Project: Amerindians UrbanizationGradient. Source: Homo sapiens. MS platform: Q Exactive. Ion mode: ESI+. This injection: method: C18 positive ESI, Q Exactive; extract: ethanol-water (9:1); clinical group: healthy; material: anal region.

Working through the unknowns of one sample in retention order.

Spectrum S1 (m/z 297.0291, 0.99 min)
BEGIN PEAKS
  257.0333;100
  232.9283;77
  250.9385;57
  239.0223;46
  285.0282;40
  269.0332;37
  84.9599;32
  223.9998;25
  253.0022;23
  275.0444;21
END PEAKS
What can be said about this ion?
Formula: undetermined. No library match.

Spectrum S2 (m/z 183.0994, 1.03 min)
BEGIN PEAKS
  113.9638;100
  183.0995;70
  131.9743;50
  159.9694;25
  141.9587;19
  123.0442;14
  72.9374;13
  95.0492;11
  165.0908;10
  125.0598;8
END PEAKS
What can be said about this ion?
Ion formula probably C6H11N6O+. This scan alone may not settle the call. Much of the strong signal is not assigned to this ion.

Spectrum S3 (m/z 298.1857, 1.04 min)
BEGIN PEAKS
  253.1279;100 C10H21O7+ loss of C2H7N
  170.0578;86
  103.0389;66 C4H7O3+
  87.0441;59 C4H7O2+
  89.0599;48 C4H9O2+
  257.0356;41
  131.0700;38 C6H11O3+
  207.1236;23 C9H19O5+ loss of C3H9NO2
  133.0862;22 C6H13O3+
  140.0682;22
END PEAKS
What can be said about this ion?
Likely formula C12H24O7 ([M+NH4]+, ion C12H28NO7+).

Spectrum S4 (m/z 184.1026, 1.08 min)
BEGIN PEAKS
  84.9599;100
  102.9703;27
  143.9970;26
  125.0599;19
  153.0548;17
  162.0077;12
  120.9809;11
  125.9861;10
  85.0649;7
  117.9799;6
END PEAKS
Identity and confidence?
Formula: undetermined. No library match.

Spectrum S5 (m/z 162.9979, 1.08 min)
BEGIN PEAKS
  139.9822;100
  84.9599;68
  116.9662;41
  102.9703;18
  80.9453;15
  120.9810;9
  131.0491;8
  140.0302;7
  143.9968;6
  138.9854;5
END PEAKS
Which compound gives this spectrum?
Likely inorganic or metal-containing ion. This scan alone may not settle the call.

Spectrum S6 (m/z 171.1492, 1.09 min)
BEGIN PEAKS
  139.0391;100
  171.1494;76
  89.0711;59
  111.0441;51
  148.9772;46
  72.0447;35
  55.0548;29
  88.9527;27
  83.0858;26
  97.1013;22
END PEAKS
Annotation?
Ion formula C9H19N2O+; adduct and structure open.

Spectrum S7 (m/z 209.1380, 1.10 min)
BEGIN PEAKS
  89.0598;100 C4H9O2+
  59.0496;46 C3H7O+
  84.9599;43
  133.0860;25 C6H13O3+ loss of C3H8O2
  103.0753;18 C5H11O2+
  149.0596;16
  143.9968;15
  123.0805;11 C8H11O+ loss of CH10O4
  55.0184;11 C3H3O+
  151.1113;10
END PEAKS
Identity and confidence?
[M+H]+ of C9H20O5; a weak lead is COCCOCCOCCOCCO or something close to it.
Possible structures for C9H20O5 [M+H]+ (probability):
  COCCOCCOCCOCCO, p=0.42
  other, p=0.58

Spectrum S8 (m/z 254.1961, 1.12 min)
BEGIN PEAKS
  89.0598;100 C4H9O2+
  209.1382;80 C9H21O5+ loss of C2H7N
  87.0441;47 C4H7O2+
  133.0860;45 C6H13O3+
  103.0389;45 C4H7O3+
  213.9221;34
  103.0753;33 C5H11O2+
  131.0704;24 C6H11O3+
  59.0497;22 C3H7O+
  151.0966;22 C6H15O4+
END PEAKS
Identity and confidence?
Likely formula C11H24O5 ([M+NH4]+, ion C11H28NO5+).
Possible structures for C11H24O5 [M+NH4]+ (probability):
  2-[2-[2-(1-ethoxypropan-2-yloxy)ethoxy]ethoxy]ethanol, CCOCC(C)OCCOCCOCCO, p=0.15
  CCOC(C)COCCOCCOCCO (in silico), p=0.07
  other, p=0.78

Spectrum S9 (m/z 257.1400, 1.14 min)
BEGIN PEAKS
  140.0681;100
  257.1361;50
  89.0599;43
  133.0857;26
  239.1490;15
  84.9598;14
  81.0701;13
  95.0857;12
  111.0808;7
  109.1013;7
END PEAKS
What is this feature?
Small ions: 111.0808 C7H11O+, 109.1013 C8H13+, 95.0857 C7H11+, 89.0599 C4H9O2+, 81.0701 C6H9+. Commonly read as 89.0599 (polyethylene glycol unit), though other structures fit. Formula: undetermined. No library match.

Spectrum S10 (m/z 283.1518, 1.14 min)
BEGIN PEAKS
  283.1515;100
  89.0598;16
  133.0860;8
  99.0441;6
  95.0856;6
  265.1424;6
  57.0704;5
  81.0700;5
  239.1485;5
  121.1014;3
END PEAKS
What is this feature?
Losses from the precursor: H2O to 265.1424. Small ions: 121.1014 C9H13+, 99.0441 C5H7O2+, 95.0856 C7H11+, 89.0598 C4H9O2+, 81.0700 C6H9+, 57.0704 C4H9+. Commonly read as 89.0598 (polyethylene glycol unit), though other structures fit. Formula candidates: C13H24NaO5+ (91% of fragment height). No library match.

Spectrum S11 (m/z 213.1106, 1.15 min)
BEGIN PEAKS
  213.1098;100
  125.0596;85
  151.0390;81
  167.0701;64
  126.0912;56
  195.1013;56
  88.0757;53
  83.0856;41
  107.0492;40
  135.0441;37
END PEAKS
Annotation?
Losses from the precursor: H2O to 195.1013, C2H6O to 167.0701. Small ions: 107.0492 C7H7O+, 88.0757 C4H10NO+, 83.0856 C6H11+. Formula: undetermined. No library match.

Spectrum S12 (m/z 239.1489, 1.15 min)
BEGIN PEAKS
  89.0598;100 C4H9O2+ from *CCOCCO
  133.0858;36 C6H13O3+ from *CCOCCOCCO
  95.0857;9 C7H11+
  81.0701;7 C6H9+
  109.0651;6 C7H9O+
  239.1477;6 C10H23O6+ (precursor)
  133.1014;5
  109.1012;4
  163.0759;4
  179.0710;4
END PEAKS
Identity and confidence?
[M+H]+ of C10H22O6, probably pentaethylene glycol, OCCOCCOCCOCCOCCO.
Possible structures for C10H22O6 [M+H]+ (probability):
  pentaethylene glycol, OCCOCCOCCOCCOCCO, p=0.84
  other, p=0.16

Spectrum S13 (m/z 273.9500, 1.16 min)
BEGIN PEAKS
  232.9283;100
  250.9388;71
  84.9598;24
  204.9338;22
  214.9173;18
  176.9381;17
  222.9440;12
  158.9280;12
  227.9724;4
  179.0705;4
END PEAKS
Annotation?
Likely inorganic or metal-containing ion.

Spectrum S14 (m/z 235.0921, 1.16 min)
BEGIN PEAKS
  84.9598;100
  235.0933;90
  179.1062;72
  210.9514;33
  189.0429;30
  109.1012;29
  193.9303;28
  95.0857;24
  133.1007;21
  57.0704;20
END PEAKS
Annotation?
Small ions: 133.1007 C10H13+, 95.0857 C7H11+, 57.0704 C4H9+. Formula: undetermined. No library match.

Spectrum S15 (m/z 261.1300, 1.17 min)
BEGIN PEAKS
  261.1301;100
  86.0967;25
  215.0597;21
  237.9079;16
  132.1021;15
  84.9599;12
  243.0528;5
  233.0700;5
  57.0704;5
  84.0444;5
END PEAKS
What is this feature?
Small ions: 57.0704 C4H9+. Formula: undetermined. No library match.

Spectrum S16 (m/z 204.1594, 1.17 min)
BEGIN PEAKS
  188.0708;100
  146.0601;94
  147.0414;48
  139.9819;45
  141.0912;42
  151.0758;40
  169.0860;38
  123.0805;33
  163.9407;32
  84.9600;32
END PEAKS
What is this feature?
Ion formula probably C10H22NO3+. Much of the strong signal is not assigned to this ion.

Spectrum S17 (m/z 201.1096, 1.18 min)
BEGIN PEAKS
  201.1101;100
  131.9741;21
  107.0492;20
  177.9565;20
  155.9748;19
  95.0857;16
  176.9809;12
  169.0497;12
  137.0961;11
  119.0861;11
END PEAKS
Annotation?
Formula: undetermined. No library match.

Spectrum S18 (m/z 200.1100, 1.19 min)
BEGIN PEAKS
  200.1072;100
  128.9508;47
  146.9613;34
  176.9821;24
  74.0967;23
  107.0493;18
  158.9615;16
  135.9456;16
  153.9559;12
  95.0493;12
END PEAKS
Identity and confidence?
Small ions: 95.0493 C6H7O+, 74.0967 C4H12N+. Formula: undetermined. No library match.

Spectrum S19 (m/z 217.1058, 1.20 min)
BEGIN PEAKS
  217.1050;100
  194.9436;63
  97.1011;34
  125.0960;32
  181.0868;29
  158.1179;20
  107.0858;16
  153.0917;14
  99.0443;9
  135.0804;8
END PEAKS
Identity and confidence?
Small ions: 153.0917 C9H13O2+, 107.0858 C8H11+, 99.0443 C5H7O2+, 97.1011 C7H13+. Formula: undetermined. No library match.

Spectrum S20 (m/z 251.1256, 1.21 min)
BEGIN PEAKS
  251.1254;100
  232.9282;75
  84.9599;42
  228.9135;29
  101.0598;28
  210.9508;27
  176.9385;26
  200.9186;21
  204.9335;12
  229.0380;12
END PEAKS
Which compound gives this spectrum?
Ion formula C12H20NaO4+; adduct and structure open. Another ion of the same compound would help confirm this.

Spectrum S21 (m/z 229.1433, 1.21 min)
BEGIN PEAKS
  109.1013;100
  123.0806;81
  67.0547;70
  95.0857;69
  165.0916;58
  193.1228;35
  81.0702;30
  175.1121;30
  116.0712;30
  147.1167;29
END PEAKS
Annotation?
Losses from the precursor: 2 H2O to 193.1228, 3 H2O to 175.1121. Small ions: 123.0806 C8H11O+, 109.1013 C8H13+, 95.0857 C7H11+, 81.0702 C6H9+, 67.0547 C5H7+. Formula: undetermined. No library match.

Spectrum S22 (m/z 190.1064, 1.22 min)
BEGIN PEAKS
  167.9771;100
  137.0598;94 C8H9O2+ loss of 2 H2O + NH3
  173.0809;93 C8H13O4+ loss of NH3
  139.9823;68
  97.1013;66 C7H13+ loss of CH3NO4
  125.0961;52
  116.9661;37
  155.0706;35 C8H11O3+ loss of H2O + NH3
  130.0651;28
  109.0648;28 C7H9O+ loss of CH7NO3
END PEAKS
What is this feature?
Likely formula C8H12O4 ([M+NH4]+, ion C8H16NO4+).

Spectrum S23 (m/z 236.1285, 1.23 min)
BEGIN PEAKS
  236.1288;100 C13H18NO3+ (precursor)
  167.0708;23 C9H11O3+ loss of C4H7N
  87.0443;19 C4H7O2+
  172.9526;18
  213.9225;14
  137.0598;12 C8H9O2+ loss of C5H9NO
  84.9598;6
  201.9232;5
  121.0647;5 C8H9O+
  107.0858;5 C8H11+
END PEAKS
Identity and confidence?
Ion formula probably C13H18NO3+.

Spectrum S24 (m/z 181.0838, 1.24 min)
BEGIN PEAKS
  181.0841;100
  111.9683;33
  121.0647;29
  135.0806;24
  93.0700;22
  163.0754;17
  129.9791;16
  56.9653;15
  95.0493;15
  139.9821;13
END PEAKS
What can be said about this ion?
Ion formula probably C8H14NaO3+. The call may need more than this one scan.

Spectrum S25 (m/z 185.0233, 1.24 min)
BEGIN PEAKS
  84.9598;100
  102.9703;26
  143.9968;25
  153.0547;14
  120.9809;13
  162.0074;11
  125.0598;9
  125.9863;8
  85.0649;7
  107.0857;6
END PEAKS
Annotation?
Reads as calcium adduct ion (CaC6H8N3Na+).

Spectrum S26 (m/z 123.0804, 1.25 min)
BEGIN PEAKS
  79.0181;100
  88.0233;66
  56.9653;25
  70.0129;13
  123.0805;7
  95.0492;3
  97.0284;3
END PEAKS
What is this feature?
Likely formula C8H10O ([M+H]+, ion C8H11O+). Much of the strong signal is not assigned to this ion.

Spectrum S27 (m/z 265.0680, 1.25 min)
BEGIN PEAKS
  265.0692;100 C11H14NaO6+ (precursor)
  99.0441;46 C5H7O2+
  187.1124;23
  173.0605;22 C11H9O2+ loss of H5NaO4
  119.0854;18 C9H11+
  81.0702;17 C6H9+
  229.1216;17
  205.1221;17
  237.9082;16
  123.0435;15 C7H7O2+
END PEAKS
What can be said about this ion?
[M+Na]+ of C11H14O6; a weak lead is 2,3-dihydroxy-1-(4-hydroxy-3,5-dimethoxyphenyl)propan-1-one, COc1cc(C(=O)C(O)CO)cc(OC)c1O or something close to it. Another ion of the same compound would help confirm this.

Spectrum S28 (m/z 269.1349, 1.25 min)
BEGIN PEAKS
  269.1360;100 C12H22NaO5+ (precursor)
  95.0857;25 C7H11+
  101.0600;22 C5H9O2+
  81.0701;13 C6H9+
  228.9141;12
  57.0704;11 C4H9+
  69.0704;9 C5H9+
  145.1010;9 C11H13+
  99.0441;9 C5H7O2+
  67.0546;9 C5H7+
END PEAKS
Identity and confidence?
Ion formula probably C12H22NaO5+. The call may need more than this one scan.

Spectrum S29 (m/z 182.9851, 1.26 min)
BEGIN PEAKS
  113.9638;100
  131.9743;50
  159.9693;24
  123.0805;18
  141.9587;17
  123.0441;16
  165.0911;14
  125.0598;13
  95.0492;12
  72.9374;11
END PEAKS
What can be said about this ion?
Reads as iron adduct ion (FeC5H7N2O2+). This scan alone may not settle the call.

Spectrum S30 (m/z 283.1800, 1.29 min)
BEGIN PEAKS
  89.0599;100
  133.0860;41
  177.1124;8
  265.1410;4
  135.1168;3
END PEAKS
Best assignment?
Small ions: 133.0860 C6H13O3+, 89.0599 C4H9O2+. Commonly read as 133.0860 (polyethylene glycol unit), 89.0599 (polyethylene glycol unit), though other structures fit. Formula: undetermined. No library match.

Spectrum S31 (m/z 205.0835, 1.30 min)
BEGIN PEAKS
  205.0835;100 C10H14NaO3+ (precursor)
  147.0417;98 C7H8NaO2+ loss of C3H6O
  163.9408;44
  137.0599;22 C8H9O2+ loss of C2H5NaO
  84.9600;19
  141.0902;17 C8H13O2+ loss of C2HNaO
  181.9509;12
  139.9821;12
  123.0803;11 C8H11O+ loss of C2H3NaO2
  55.9349;10
END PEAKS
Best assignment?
Ion formula probably C10H14NaO3+.

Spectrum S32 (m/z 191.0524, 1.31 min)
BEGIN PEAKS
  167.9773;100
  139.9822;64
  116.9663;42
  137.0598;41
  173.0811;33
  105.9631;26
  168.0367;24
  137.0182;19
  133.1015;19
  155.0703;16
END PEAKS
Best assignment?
Formula: undetermined. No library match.

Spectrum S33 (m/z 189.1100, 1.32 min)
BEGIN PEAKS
  97.1014;100 C7H13+ loss of C2H4O4
  125.0962;94 C8H13O+ loss of CH2O2 + H2O
  83.0857;38 C6H11+
  189.1120;27 C9H17O4+ (precursor)
  173.0814;25 C8H13O4+ loss of CH4
  55.0548;25 C4H7+
  107.0857;24 C8H11+ loss of CH6O4
  137.0598;21 C8H9O2+ loss of CH8O2
  88.9527;20
  84.9599;17
END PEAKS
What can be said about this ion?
Likely formula C9H16O4 ([M+H]+, ion C9H17O4+).

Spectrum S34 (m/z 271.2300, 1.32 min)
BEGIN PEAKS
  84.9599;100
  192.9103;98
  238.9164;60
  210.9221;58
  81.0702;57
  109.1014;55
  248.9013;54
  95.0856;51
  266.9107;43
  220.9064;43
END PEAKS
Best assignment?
Formula: undetermined. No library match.
